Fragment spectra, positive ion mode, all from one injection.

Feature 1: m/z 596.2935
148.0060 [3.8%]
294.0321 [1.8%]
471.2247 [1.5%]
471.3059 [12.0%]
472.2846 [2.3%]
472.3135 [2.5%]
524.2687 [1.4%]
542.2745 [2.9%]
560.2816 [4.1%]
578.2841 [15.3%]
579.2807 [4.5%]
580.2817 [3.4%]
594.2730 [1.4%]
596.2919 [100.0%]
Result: Losses from the precursor: H2O to 578.2841. Formula candidates: C30H48NO7P2+ 0.80. The first would be C30H47NO7P2 as [M+H]+. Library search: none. Retention 4.9 min.

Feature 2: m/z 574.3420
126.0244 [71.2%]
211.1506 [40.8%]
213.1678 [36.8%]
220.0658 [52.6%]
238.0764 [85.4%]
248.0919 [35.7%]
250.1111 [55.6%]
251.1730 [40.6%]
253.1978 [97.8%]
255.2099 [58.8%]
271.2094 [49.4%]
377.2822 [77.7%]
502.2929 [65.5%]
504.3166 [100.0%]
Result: Likely formula C29H51NO8S ([M+H]+, ion C29H52NO8S+). Confidence 0.76. Retention 5.0 min.

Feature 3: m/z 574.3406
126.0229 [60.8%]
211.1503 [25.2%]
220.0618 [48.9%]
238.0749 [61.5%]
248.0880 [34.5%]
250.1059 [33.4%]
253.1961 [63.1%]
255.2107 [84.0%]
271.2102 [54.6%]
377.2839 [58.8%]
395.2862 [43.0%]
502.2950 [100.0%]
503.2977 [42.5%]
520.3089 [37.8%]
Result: Losses from the precursor: 3 H2O to 520.3089. Likely CC(CCC(O)C(C)C(=O)NCCS(=O)(=O)O)C1CCC2C3C(O)CC4CC(O)CCC4(C)C3CC(O)C12C or a close isomer (C29H51NO8S, [M+H]+). Confidence 0.84. Retention 5.1 min.

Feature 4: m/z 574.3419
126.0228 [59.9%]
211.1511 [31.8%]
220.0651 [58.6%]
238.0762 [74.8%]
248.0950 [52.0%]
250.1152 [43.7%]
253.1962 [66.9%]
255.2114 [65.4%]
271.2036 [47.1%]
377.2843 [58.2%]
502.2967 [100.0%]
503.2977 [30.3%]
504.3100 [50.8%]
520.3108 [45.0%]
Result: Losses from the precursor: 3 H2O to 520.3108. Likely CC(CCC(O)C(C)C(=O)NCCS(=O)(=O)O)C1CCC2C3C(O)CC4CC(O)CCC4(C)C3CC(O)C12C or a close isomer (C29H51NO8S, [M+H]+). Confidence 0.76. Retention 4.7 min.

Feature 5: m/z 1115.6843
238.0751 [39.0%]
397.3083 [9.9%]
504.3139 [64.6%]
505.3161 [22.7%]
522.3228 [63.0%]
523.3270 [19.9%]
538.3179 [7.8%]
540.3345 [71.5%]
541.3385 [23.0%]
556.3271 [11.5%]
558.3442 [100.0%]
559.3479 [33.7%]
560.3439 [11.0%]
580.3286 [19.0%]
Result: Best ion formula, uncertain: C58H103N2O14S2+. Much of the strong signal is not assigned to this ion. Retention 4.7 min.

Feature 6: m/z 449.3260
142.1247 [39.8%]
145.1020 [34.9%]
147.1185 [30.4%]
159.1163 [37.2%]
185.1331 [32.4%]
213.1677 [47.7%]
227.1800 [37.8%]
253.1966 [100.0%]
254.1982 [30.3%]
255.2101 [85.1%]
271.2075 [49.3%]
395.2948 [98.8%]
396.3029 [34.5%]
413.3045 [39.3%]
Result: Losses from the precursor: 2 H2O to 413.3045, 3 H2O to 395.2948. The ion is C27H45O5+. Confidence 1.00. Retention 5.0 min.
Ranked candidates: CC(CCC(O)C(C)C1C(O)CC2C3C(O)CC4CC(O)CCC4(C)C3CCC21C)C(=O)O as [M+H-H2O]+: 0.17; CC(CCC(O)C(C)C1CCC2C3C(O)CC4CC(O)CCC4(C)C3CC(O)C12C)C(=O)O as [M+H-H2O]+: 0.09; CC1CCC(C(C)C2CCC3C4C(O)CC5CC(O)CCC5(C)C4CC(O)C23C)OC1=O as [M+H]+: 0.03; CC(CCC(O)C(C)C(=O)O)C1C(O)CC2C3C(O)CC4CC(O)CCC4(C)C3CCC21C as [M+H-H2O]+: 0.03; not listed: 0.68

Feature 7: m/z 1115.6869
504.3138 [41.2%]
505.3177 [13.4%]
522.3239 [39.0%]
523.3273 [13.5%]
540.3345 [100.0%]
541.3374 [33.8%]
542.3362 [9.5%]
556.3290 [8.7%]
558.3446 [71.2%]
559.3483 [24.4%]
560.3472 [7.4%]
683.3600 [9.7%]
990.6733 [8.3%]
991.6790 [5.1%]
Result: Best ion formula, uncertain: C58H103N2O14S2+. Much of the strong signal is not assigned to this ion. Retention 4.6 min.

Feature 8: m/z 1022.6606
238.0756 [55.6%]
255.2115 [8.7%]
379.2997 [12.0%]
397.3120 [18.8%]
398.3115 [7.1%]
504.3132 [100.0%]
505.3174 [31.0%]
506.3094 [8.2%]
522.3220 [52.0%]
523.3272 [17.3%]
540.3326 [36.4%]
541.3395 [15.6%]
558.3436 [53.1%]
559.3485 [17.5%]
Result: Best ion formula, uncertain: C56H93N3NaO12+. This ion alone may not settle the call. Retention 4.8 min.

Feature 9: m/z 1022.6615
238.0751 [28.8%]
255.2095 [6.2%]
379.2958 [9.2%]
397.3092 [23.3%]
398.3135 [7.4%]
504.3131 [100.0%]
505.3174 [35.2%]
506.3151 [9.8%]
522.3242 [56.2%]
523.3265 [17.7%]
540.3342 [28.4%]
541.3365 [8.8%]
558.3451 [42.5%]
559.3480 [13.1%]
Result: Best ion formula, uncertain: C56H93N3NaO12+. This ion alone may not settle the call. Confidence 0.65. Retention 4.9 min.

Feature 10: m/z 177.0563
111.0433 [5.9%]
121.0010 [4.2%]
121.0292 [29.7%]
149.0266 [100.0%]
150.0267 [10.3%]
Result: Best ion formula, uncertain: C7H13O3S+. Possibly formed in the source. Confidence 0.55. Retention 4.9 min.

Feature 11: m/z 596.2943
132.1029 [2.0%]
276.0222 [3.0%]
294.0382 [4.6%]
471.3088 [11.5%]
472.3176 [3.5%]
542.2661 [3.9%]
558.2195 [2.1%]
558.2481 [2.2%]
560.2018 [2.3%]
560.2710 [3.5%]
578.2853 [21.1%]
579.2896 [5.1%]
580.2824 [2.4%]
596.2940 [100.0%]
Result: Losses from the precursor: H2O to 578.2853, 2 H2O to 560.2710, 3 H2O to 542.2661. Low-mass fragments fit 132.1029 C6H14NO2+. No confident formula. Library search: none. Retention 4.8 min.

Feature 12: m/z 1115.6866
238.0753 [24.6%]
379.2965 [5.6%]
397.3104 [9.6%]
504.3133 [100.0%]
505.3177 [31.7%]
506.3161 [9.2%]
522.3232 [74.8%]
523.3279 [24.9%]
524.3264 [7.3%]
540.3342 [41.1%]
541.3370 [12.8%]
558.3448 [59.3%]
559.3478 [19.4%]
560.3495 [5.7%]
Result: The ion is C58H103N2O14S2+. Much of the strong signal is not assigned to this ion. Retention 4.9 min.

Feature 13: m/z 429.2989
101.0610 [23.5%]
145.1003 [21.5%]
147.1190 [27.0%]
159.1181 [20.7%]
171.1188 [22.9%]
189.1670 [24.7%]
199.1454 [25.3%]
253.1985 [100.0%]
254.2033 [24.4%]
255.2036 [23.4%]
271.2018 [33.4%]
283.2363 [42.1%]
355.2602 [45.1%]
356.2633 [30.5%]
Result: Best ion formula, uncertain: C27H41O4+. Much of the strong signal is not assigned to this ion. Retention 4.9 min.

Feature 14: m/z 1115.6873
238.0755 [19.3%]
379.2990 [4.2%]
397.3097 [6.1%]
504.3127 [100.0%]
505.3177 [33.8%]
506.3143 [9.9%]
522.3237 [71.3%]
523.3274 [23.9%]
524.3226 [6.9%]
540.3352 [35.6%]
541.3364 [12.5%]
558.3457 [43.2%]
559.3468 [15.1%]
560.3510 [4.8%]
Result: The ion is C58H103N2O14S2+. Much of the strong signal is not assigned to this ion. Retention 4.9 min.

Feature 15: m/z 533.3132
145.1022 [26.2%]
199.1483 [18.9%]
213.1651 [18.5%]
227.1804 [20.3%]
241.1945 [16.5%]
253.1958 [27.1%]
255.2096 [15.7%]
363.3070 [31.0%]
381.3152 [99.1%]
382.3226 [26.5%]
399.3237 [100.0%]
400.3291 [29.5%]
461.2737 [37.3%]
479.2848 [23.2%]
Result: Losses from the precursor: 3 H2O to 479.2848. The ion is C27H49O8S+. Confidence 1.00. Retention 4.7 min.

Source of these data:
Source given for the study: animalia
MS platform: maXis
Preparation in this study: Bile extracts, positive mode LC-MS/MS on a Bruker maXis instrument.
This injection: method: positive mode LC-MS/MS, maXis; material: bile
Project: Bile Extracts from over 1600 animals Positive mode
Tags: Bile Acids, Animals, Bile Salts
Accession: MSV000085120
